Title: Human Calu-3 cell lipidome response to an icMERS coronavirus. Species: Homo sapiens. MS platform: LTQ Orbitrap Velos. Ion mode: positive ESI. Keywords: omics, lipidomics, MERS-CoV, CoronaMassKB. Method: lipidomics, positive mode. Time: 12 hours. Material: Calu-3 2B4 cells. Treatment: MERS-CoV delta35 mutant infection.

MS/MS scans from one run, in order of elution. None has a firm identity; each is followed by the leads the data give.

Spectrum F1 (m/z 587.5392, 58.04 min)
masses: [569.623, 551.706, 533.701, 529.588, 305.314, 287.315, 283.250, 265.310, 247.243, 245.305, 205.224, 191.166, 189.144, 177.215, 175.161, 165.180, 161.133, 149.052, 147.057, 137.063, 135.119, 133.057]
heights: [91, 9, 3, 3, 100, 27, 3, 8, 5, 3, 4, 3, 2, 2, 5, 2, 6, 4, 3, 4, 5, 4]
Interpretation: Best ion formula, uncertain: C39H71O3+. A better scan would help confirm this. Some main peaks are unassigned, so the spectrum may be mixed.

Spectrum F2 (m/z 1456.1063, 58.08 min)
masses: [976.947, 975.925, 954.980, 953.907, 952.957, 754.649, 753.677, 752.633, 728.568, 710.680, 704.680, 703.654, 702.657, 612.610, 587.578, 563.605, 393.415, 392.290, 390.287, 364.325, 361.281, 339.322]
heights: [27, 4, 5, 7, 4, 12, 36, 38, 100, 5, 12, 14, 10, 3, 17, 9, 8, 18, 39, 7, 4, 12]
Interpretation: Best ion formula, uncertain: C82H157N2O14P2+. This ion alone may not settle the call. Some main peaks are unassigned, so the spectrum may be mixed.

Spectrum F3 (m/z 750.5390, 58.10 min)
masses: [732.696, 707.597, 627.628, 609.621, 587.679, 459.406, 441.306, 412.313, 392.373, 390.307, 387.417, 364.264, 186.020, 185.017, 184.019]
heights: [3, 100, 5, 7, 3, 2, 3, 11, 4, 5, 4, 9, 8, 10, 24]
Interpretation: Composition C41H78NNaO7P+; not identified further. A better scan would help confirm this. Some main peaks are unassigned, so the spectrum may be mixed.

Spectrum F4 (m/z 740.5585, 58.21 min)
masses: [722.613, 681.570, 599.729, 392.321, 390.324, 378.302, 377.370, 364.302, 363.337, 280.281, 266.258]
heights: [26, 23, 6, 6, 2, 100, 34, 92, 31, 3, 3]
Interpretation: Composition C42H79NO7P+; not identified further.

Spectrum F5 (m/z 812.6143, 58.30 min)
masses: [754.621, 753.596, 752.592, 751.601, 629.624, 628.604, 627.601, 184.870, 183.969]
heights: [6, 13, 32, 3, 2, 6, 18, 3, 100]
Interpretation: Composition C46H87NO8P+; not identified further. A better scan would help confirm this. Some main peaks are unassigned, so the spectrum may be mixed.

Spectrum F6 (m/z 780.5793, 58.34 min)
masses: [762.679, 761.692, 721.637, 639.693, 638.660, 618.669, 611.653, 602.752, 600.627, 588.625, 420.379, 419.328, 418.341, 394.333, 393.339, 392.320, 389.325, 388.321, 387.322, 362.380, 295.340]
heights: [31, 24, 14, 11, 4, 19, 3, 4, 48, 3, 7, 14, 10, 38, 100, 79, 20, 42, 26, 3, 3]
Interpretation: Best ion formula, uncertain: C45H81NO7P+. What was isolated is the M+2 isotope of that ion.

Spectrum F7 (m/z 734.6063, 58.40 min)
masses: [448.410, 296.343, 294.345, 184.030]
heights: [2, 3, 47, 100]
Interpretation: Best ion formula, uncertain: C41H85NO7P+. A better scan would help confirm this.

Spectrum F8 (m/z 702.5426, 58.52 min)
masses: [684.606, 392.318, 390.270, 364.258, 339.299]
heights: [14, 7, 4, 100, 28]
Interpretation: Composition C39H77NO7P+; not identified further. A better scan would help confirm this.
